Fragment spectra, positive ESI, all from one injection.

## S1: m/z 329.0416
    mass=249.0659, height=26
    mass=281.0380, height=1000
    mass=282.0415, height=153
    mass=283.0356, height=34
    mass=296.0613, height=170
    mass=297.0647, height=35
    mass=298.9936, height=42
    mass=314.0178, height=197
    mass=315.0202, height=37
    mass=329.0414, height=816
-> Tentative composition C16H13N2O2S2+. Estimated probability 0.53. Elutes at 371 s.
Fragment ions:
- 281.0380 = C15H9N2O2S+ (loss of CH4S)
- 296.0613 = C16H12N2O2S+•
- 314.0178 = C15H10N2O2S2+•
- 329.0414 = precursor

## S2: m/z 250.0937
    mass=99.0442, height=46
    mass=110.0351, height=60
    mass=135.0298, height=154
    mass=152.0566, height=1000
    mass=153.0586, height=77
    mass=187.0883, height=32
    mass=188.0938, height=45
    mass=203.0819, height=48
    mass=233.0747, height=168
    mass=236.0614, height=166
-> Tentative composition C10H12N5O3+. Estimated probability 0.69. Elutes at 62 s.
Fragment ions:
- 99.0442 = C5H7O2+
- 110.0351 = C4H4N3O+
- 135.0298 = C5H3N4O+
- 152.0566 = C5H6N5O+ (loss of C5H6O2)
- 188.0938 = C9H10N5+ (loss of CH2O3)
Possible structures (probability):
- 7% Nc1nc2c(ncn2C2C=CC(CO)O2)c(=O)[nH]1 as [M+H]+
- 5% 2'-Deoxyguanosine, N=c1nc(O)c2ncn(C3CC(O)C(CO)O3)c2[nH]1 as [M+H-H2O]+
- 4% C=C1OC(n2cnc3c(=O)[nH]c(N)nc32)CC1O as [M+H]+
- 84% something else

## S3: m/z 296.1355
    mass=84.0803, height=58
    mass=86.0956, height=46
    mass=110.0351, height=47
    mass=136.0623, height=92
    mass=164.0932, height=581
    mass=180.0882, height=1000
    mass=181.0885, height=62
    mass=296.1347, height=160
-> Ion C12H18N5O4+, likely [M+H]+ of C12H17N5O4; structure open. Class: Purine nucleosides. Estimated probability 0.80. Elutes at 65 s.
Fragment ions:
- 84.0803 = C5H10N+
- 86.0956 = C5H12N+
- 110.0351 = C4H4N3O+
- 136.0623 = C5H6N5+
- 164.0932 = C7H10N5+
- 180.0882 = C7H10N5O+
- 296.1347 = precursor

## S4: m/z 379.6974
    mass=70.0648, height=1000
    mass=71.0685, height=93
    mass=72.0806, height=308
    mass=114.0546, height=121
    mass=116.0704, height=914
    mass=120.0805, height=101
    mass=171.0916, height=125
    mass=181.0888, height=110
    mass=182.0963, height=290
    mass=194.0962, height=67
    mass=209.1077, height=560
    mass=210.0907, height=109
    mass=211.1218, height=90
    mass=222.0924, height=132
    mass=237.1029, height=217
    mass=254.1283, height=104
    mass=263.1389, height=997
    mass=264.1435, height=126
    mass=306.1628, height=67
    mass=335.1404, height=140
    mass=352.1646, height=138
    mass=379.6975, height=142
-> Small ions: 171.0916 C11H11N2+, 120.0805 C8H10N+, 116.0704 C5H10NO2+, 114.0546 C5H8NO2+, 72.0806 C4H10N+, 70.0648 C4H8N+. Commonly read as 70.0648 (proline immonium), though other structures fit. Elutes at 324 s.

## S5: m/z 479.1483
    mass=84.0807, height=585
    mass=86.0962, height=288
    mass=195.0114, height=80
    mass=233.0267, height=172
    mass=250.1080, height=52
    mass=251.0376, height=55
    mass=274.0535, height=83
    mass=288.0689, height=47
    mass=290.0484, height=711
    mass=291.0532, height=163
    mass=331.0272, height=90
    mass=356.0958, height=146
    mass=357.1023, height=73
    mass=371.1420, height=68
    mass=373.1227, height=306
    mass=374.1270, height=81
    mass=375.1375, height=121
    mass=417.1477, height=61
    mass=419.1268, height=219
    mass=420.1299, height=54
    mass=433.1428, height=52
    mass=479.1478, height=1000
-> Losses from the precursor: C2H4O2 to 419.1268. Small ions: 86.0962 C5H12N+, 84.0807 C5H10N+. Commonly read as 86.0962 (leucine or isoleucine immonium), 84.0807 (lysine or pipecolate immonium), though other structures fit. Elutes at 277 s.

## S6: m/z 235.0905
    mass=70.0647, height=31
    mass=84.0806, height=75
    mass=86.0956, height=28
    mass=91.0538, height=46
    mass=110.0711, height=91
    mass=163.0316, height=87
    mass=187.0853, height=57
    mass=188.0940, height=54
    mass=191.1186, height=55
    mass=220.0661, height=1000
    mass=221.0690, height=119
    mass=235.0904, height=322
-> Ion C12H15N2OS+, likely [M+H]+ of C12H14N2OS; structure open. Estimated probability 0.74. Elutes at 135 s.
Fragment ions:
- 84.0806 = C5H10N+
- 91.0538 = C7H7+
- 163.0316 = C8H7N2S+ (loss of C4H8O)
- 191.1186 = C11H15N2O+ (loss of CS)
- 220.0661 = C11H12N2OS+•
- 235.0904 = precursor

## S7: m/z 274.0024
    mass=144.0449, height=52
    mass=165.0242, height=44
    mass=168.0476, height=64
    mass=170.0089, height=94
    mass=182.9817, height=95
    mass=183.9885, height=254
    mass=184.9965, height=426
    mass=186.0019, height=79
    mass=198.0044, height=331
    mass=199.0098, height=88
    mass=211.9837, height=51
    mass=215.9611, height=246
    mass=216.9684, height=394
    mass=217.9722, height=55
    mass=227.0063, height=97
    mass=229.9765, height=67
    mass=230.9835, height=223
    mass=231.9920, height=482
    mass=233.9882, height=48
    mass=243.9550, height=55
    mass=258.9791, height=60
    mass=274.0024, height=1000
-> Likely 7-hydroxy-5,8-bis(methylsulanyl)-4H-1,4-benzothiazin-3-one, CSc1cc(O)c(SC)c2c1NC(=O)CS2 (C10H11NO2S3, [M+H]+). Class: Benzothiazines. Estimated probability 0.83. Elutes at 407 s.
Fragment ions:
- 144.0449 = C9H6NO+
- 168.0476 = C8H10NOS+
- 170.0089 = C7H8NS2+
- 183.9885 = C7H6NOS2+ (loss of C3H6OS)
- 184.9965 = C7H7NOS2+•
- 198.0044 = C8H8NOS2+ (loss of C2H4OS)
- 211.9837 = C8H6NO2S2+ (loss of C2H6S)
- 215.9611 = C7H6NOS3+ (loss of C3H6O)
- 216.9684 = C7H7NOS3+•
- 227.0063 = C9H9NO2S2+•
- 229.9765 = C8H8NOS3+ (loss of C2H4O)
- 230.9835 = C8H9NOS3+•
- 231.9920 = C8H10NOS3+ (loss of C2H2O)
- 243.9550 = C8H6NO2S3+ (loss of C2H6)
- 258.9791 = C9H9NO2S3+•
- 274.0024 = precursor
Possible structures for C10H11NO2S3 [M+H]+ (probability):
- 83% 7-hydroxy-5,8-bis(methylsulanyl)-4H-1,4-benzothiazin-3-one, CSc1cc(O)c(SC)c2c1NC(=O)CS2
- 17% something else

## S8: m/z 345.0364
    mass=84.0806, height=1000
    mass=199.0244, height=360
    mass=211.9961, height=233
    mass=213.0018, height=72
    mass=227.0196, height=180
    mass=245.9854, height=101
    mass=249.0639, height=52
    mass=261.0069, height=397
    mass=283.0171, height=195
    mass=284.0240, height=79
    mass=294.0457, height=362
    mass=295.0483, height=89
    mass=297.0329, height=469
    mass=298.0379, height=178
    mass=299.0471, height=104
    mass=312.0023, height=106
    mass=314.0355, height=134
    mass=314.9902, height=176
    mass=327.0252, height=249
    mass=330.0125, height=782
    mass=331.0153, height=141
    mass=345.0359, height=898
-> Losses from the precursor: H2O to 327.0252, CH4S to 297.0329. Small ions: 84.0806 C5H10N+. Commonly read as 84.0806 (lysine or pipecolate immonium), though other structures fit. Formula candidates: C16H13N2O3S2+ (score 0.20, explains 68%); C10H14N2NaO8S+ (score 0.09, explains 62%). Elutes at 384 s.

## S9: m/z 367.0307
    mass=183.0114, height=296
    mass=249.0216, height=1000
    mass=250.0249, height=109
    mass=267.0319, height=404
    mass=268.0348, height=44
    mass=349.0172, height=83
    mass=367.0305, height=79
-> Formula candidates: C16H15O6S2+ (score 0.20, explains 83%). Elutes at 381 s.

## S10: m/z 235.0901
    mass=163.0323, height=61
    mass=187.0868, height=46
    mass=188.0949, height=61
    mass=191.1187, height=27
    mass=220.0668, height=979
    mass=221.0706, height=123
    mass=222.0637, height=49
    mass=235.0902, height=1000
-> Ion C12H15N2OS+, likely [M+H]+ of C12H14N2OS; structure open. Estimated probability 0.75. Elutes at 192 s.
Fragment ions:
- 163.0323 = C8H7N2S+ (loss of C4H8O)
- 187.0868 = C11H11N2O+ (loss of CH4S)
- 220.0668 = C11H12N2OS+•
- 235.0902 = precursor

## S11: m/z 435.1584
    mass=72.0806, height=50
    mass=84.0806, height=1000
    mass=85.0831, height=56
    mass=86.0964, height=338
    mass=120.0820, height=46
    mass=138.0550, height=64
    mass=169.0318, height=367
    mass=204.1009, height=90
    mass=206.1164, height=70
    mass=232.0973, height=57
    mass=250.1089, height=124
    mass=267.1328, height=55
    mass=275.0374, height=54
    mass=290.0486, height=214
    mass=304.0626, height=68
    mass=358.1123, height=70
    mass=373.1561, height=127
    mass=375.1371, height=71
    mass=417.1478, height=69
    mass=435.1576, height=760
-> Formula candidates: C21H27N2O6S+ (score 0.73, explains 85%). Top candidate: [M+H]+ of C21H26N2O6S. If C21H27N2O6S+: peaks explained: 417.1478 C21H25N2O5S+, 375.1371 C19H23N2O4S+, 304.0626 C15H14NO4S+, 290.0486 C14H12NO4S+, 275.0374 C14H11O4S+, 267.1328 C13H19N2O4+, 232.0973 C13H14NO3+, 206.1164 C12H16NO2+, 204.1009 C12H14NO2+, 169.0318 C8H9O2S+, 138.0550 C7H8NO2+, 86.0964 C5H12N+, 84.0806 C5H10N+, 72.0806 C4H10N+. Elutes at 286 s.

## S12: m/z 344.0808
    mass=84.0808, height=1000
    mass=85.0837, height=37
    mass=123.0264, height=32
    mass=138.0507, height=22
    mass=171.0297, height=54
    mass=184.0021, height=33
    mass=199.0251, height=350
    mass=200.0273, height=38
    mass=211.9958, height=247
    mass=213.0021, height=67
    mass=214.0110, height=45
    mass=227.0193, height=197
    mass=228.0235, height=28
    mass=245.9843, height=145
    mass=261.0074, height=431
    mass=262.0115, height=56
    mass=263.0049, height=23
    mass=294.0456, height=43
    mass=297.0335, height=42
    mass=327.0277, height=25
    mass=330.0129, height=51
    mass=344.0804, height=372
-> Small ions: 84.0808 C5H10N+. Commonly read as 84.0808 (lysine or pipecolate immonium), though other structures fit. Elutes at 378 s.

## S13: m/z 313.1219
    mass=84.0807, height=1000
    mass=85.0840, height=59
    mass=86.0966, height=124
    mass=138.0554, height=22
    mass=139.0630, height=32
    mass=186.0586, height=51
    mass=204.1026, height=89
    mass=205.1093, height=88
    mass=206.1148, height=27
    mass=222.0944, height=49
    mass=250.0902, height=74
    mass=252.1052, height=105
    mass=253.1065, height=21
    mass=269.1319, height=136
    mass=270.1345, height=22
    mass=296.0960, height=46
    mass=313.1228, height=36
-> Losses from the precursor: CO2 to 269.1319. Formula candidates: C14H21N2O4S+ (score 0.62, explains 63%). Top candidate: [M+H]+ of C14H20N2O4S. If C14H21N2O4S+: main product ions: 269.1319 C13H21N2O2S+, 252.1052 C13H18NO2S+, 250.0902 C13H16NO2S+, 222.0944 C12H16NOS+, 186.0586 C8H12NO2S+, 86.0966 C5H12N+, 84.0807 C5H10N+. Elutes at 257 s.

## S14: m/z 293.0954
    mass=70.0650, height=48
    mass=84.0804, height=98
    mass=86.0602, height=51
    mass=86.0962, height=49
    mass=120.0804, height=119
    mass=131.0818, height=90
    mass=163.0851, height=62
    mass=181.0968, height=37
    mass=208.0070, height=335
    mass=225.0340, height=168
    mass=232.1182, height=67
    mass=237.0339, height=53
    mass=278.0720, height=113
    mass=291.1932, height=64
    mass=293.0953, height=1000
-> Tentative composition C14H17N2O3S+. Estimated probability 0.72. Elutes at 268 s.
Fragment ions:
- 70.0650 = C4H8N+
- 84.0804 = C5H10N+
- 86.0602 = C4H8NO+
- 86.0962 = C5H12N+
- 120.0804 = C8H10N+
- 131.0818 = C5H11N2O2+
- 181.0968 = C9H13N2O2+
- 208.0070 = C9H6NO3S+ (loss of C5H11N)
- 278.0720 = C13H14N2O3S+•
- 293.0953 = precursor

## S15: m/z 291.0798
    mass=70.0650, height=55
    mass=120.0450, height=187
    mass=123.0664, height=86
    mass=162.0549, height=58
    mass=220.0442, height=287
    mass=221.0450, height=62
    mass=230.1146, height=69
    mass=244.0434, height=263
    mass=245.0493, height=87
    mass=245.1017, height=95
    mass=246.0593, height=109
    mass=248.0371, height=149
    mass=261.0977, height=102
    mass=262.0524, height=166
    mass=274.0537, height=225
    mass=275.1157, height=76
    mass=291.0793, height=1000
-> Losses from the precursor: NH3 to 274.0537. Small ions: 123.0664 C5H7N4+, 70.0650 C4H8N+. Commonly read as 70.0650 (proline immonium), though other structures fit. Elutes at 206 s.

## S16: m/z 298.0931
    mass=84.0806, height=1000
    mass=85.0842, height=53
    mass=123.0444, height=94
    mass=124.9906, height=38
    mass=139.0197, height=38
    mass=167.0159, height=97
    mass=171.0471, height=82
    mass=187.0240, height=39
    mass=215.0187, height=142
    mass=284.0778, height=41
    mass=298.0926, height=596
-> Formula candidates: C14H20NO2S2+ (score 0.88, explains 81%); C13H16NO7+ (score 0.12, explains 57%). Top candidate: [M+H]+ of C14H19NO2S2. If C14H20NO2S2+: assigned ions: 284.0778 C13H18NO2S2+, 215.0187 C9H11O2S2+, 171.0471 C8H11O2S+, 167.0159 C8H7O2S+, 123.0444 C7H7O2+, 84.0806 C5H10N+. Elutes at 299 s.

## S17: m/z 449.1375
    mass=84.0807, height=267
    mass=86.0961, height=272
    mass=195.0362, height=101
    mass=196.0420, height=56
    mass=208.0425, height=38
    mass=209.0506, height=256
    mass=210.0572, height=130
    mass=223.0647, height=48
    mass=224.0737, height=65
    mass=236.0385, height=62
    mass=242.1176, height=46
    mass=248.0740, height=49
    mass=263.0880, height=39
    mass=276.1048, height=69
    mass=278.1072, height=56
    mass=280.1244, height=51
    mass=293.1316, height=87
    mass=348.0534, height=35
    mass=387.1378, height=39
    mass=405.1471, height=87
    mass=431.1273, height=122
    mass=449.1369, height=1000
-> Losses from the precursor: H2O to 431.1273, CO2 to 405.1471. Small ions: 86.0961 C5H12N+, 84.0807 C5H10N+. Commonly read as 86.0961 (leucine or isoleucine immonium), 84.0807 (lysine or pipecolate immonium), though other structures fit. Elutes at 301 s.

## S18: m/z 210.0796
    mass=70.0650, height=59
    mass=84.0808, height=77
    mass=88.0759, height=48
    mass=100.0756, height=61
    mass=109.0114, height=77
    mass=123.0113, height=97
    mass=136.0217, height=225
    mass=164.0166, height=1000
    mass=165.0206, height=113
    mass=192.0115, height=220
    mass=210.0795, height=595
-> Ion formula C7H16NO4S+; adduct and structure open. Elutes at 64 s.

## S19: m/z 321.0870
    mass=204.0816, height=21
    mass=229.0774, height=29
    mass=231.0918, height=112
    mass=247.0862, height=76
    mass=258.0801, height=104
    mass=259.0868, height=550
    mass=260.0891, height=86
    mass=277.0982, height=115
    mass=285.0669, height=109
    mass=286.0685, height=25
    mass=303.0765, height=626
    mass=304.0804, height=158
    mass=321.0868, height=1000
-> Losses from the precursor: H2O to 303.0765, C2H2O3 to 247.0862. Elutes at 347 s.

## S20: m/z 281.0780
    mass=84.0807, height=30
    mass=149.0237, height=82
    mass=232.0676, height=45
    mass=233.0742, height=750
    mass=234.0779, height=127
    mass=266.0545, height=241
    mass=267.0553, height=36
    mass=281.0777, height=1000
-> Losses from the precursor: CH4S to 233.0742. Formula candidates: C13H17N2OS2+ (score 0.13, explains 59%). Elutes at 293 s.

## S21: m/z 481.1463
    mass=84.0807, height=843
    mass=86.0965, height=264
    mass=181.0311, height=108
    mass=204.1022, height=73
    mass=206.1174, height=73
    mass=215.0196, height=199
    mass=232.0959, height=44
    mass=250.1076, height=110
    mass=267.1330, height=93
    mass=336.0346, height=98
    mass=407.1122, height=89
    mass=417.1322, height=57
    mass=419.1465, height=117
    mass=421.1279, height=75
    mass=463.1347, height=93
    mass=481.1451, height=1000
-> Losses from the precursor: H2O to 463.1347. Small ions: 86.0965 C5H12N+, 84.0807 C5H10N+. Commonly read as 86.0965 (leucine or isoleucine immonium), 84.0807 (lysine or pipecolate immonium), though other structures fit. Elutes at 363 s.

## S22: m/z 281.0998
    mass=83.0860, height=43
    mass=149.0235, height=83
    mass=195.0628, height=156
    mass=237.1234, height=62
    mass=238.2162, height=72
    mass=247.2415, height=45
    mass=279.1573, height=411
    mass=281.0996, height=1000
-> Ion C12H18NaO6+, likely [M+Na]+ of C12H18O6; structure open. Elutes at 420 s.

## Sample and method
Species: Burkholderia cenocepacia
MS platform: impact II
This injection: method: positive mode, impact II; strain: K56-2; genotype: hmgA mutant (pyomelanin-producing); medium: synthetic CF sputum medium (SCFM2)
Title: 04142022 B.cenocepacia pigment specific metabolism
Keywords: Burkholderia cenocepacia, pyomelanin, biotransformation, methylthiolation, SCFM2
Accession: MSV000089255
